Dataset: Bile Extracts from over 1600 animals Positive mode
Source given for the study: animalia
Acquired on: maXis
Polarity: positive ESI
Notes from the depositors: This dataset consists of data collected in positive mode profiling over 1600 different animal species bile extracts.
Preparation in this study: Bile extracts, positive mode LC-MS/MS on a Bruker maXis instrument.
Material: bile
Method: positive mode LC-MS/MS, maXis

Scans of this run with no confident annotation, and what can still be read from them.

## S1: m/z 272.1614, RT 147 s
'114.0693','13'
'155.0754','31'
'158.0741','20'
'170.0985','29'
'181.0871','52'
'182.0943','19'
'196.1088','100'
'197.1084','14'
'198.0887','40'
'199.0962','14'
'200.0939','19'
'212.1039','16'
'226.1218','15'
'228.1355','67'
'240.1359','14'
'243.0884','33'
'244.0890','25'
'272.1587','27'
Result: Mass differences fit CH4O to 240.1359, C2H6O to 226.1218.

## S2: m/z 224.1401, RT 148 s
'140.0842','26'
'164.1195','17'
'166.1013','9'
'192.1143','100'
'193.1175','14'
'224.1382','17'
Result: Mass differences fit CH4O to 192.1143, C2H4O2 to 164.1195.

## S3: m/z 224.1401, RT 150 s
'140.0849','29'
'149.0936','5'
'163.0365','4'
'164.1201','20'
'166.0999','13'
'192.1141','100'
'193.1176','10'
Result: Mass differences fit CH4O to 192.1141, C2H4O2 to 164.1201.

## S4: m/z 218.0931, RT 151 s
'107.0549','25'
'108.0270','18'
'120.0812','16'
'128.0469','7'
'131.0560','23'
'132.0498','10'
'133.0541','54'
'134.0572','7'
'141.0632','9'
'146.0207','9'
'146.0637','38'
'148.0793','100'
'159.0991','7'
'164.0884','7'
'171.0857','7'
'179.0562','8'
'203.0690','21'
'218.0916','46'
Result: Best ion formula, uncertain: C11H12N3O2+. A better scan would help confirm this. Some main peaks are unassigned, so the spectrum may be mixed.

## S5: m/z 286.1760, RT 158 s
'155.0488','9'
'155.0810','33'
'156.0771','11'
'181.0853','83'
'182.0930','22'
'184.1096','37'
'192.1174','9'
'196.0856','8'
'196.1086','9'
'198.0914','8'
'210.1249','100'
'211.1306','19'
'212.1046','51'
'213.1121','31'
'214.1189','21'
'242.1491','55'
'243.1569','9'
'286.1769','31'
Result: Candidate ion formulas, none certain: C13H24N3O4+ (97% of fragment height).

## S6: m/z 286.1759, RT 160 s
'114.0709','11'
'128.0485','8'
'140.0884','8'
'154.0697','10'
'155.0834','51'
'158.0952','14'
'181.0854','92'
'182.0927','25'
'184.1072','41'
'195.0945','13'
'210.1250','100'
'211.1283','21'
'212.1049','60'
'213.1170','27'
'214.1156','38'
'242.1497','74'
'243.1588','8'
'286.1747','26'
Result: Candidate ion formulas, none certain: C13H24N3O4+ (69% of fragment height).

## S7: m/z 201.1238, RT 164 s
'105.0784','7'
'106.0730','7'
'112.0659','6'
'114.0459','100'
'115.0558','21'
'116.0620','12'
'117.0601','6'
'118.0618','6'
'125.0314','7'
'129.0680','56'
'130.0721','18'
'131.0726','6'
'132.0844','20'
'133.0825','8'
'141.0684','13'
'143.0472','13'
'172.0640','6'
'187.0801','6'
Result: Candidate ion formulas, none certain: C9H17N2O3+ (58% of fragment height).

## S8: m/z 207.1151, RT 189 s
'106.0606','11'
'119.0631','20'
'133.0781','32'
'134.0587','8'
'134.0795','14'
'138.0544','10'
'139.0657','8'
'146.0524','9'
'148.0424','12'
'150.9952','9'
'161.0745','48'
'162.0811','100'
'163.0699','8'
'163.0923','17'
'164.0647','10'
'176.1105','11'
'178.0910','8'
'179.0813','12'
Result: Mass differences fit C2H6O to 161.0745, C3H9N to 148.0424.

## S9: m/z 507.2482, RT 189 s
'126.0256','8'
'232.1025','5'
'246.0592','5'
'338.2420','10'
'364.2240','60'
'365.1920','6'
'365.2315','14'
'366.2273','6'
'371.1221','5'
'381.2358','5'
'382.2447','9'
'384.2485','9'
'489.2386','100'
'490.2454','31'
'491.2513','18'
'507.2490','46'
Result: Mass differences fit H2O to 489.2386. Candidate ion formulas, none certain: C21H39N4O8S+ (100% of fragment height).

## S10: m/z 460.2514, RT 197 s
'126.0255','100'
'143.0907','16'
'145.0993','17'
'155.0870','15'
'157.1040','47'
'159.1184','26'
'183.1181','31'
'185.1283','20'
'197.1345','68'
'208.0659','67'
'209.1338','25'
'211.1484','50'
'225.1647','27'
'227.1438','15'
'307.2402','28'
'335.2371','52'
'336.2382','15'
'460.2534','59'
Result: Best ion formula, uncertain: C26H38NO4S+. Confidence 0.53.
Peak formulas, by exact mass: 143.0907 C8H15S+ | 155.0870 C12H11+ | 157.1040 C9H17S+ | 159.1184 C12H15+ | 183.1181 C14H15+ | 208.0659 C7H14NO4S+ | 209.1338 C16H17+ | 211.1484 C16H19+ | 225.1647 C17H21+ | 227.1438 C16H19O+ | 307.2402 C23H31+ | 335.2371 C24H31O+ | 460.2534 precursor

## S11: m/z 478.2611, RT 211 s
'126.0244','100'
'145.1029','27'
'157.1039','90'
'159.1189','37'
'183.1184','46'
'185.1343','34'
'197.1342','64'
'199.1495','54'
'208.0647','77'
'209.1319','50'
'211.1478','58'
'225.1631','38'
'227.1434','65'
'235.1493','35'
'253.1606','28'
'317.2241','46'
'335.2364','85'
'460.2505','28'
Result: The ion is C26H40NO5S+. Class: Steroids and steroid derivatives. May be an in-source fragment. Confidence 0.99.
Peak formulas, by exact mass: 145.1029 C11H13+ | 157.1039 C9H17S+ | 159.1189 C12H15+ | 183.1184 C14H15+ | 185.1343 C14H17+ | 197.1342 C15H17+ | 199.1495 C15H19+ | 208.0647 C7H14NO4S+ | 209.1319 C16H17+ | 211.1478 C16H19+ | 225.1631 C17H21+ | 227.1434 C16H19O+ | 235.1493 C18H19+ | 317.2241 C24H29+ | 335.2364 C24H31O+ | 460.2505 C26H38NO4S+ (H2O lost)

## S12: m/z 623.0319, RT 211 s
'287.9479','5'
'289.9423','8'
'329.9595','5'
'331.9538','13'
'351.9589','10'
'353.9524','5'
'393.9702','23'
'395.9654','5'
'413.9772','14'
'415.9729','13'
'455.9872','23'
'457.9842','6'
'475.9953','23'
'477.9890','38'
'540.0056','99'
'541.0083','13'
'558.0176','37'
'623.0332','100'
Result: Candidate ion formulas, none certain: C21H19O22+ (97% of fragment height).

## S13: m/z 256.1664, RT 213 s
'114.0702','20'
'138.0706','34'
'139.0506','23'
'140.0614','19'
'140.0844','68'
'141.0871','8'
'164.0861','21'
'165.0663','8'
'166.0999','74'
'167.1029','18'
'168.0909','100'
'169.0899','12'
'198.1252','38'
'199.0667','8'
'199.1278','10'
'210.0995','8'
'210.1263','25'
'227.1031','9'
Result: Mass differences fit C2H6O to 210.1263. Candidate ion formulas, none certain: C10H27NO4P+ (46% of fragment height).

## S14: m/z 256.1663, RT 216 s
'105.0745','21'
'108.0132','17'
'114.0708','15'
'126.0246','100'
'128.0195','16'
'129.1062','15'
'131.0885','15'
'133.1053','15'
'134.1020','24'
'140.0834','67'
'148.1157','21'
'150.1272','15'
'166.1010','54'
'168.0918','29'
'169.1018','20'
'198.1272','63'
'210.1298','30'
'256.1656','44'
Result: Candidate ion formulas, none certain: C10H27NO4P+ (50% of fragment height).

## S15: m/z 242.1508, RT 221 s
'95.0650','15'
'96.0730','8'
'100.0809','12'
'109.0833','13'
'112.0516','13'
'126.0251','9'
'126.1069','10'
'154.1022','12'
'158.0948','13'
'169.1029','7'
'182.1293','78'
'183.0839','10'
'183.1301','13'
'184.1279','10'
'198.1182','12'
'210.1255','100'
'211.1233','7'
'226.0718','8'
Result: Mass differences fit CH4O to 210.1255, C2H4O2 to 182.1293.

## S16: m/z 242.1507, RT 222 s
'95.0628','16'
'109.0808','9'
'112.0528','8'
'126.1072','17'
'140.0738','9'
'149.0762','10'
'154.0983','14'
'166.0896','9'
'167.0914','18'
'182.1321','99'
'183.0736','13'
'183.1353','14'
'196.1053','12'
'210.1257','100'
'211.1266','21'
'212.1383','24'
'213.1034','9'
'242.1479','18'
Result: Mass differences fit CH4O to 210.1257, C2H4O2 to 182.1321.

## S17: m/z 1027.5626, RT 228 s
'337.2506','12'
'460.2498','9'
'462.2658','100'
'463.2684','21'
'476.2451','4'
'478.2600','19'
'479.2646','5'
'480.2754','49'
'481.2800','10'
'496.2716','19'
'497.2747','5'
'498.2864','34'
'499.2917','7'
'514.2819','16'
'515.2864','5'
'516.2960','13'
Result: Best ion formula, uncertain: C52H87N2O14S2+. Class: Steroids and steroid derivatives. Confidence 0.62.

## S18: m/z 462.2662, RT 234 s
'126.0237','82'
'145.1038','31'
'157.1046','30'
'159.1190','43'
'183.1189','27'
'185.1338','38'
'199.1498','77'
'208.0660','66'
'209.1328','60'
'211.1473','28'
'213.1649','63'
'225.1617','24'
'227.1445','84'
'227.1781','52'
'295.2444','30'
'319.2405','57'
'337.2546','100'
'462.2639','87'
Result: Best ion formula, uncertain: C26H40NO4S+. Confidence 0.64.
Peak formulas, by exact mass: 126.0237 C2H8NO3S+ | 145.1038 C8H17S+ | 157.1046 C9H17S+ | 185.1338 C14H17+ | 199.1498 C15H19+ | 208.0660 C7H14NO4S+ | 209.1328 C16H17+ | 211.1473 C16H19+ | 213.1649 C16H21+ | 227.1445 C16H19O+ | 227.1781 C17H23+ | 319.2405 C24H31+ | 462.2639 precursor

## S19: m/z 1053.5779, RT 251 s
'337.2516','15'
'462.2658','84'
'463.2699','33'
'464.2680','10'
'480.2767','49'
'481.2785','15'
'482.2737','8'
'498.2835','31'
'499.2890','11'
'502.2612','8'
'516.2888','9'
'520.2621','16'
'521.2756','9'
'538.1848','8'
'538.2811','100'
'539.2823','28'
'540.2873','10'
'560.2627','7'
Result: The ion is C52H90N2NaO14S2+. Class: Steroids and steroid derivatives. Confidence 1.00.

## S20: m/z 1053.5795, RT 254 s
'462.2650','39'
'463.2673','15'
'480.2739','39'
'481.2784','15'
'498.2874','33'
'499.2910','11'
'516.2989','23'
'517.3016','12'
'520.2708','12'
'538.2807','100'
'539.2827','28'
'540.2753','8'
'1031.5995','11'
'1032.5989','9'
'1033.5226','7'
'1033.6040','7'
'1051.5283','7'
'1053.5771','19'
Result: The ion is C52H90N2NaO14S2+. Class: Steroids and steroid derivatives. Confidence 1.00.

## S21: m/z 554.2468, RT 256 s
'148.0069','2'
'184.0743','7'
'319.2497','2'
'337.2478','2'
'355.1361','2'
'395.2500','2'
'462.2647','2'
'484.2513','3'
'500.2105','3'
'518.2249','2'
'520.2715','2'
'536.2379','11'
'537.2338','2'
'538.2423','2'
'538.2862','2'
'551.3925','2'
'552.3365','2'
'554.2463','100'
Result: Mass differences fit H2O to 536.2379, 2 H2O to 518.2249.

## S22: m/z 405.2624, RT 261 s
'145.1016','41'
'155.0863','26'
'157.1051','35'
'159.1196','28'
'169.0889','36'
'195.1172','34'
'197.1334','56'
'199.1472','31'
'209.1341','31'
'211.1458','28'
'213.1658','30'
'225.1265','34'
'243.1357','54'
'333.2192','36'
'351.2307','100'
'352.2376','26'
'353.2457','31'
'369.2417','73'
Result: The ion is C24H37O5+.

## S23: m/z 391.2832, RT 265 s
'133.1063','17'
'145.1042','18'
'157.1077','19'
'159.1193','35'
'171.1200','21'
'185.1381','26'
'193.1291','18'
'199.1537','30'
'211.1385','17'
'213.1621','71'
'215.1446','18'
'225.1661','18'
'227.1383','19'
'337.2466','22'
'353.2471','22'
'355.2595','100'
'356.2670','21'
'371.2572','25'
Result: The ion is C24H39O4+. Some main peaks are unassigned, so the spectrum may be mixed.

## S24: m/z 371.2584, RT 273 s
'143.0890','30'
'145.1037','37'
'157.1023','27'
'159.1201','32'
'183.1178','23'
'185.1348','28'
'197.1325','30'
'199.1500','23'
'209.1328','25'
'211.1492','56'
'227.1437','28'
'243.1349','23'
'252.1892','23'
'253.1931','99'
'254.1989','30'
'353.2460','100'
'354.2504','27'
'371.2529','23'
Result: Likely formula C24H38O5 ([M+H-2H2O]+, ion C24H35O3+).

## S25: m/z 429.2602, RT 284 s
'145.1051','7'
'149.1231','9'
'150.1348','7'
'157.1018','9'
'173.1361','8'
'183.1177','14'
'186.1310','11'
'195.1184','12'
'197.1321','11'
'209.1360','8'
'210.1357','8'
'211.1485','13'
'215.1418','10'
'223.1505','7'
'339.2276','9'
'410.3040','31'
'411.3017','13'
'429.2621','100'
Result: Best ion formula, uncertain: C24H38NaO5+. A better scan would help confirm this.
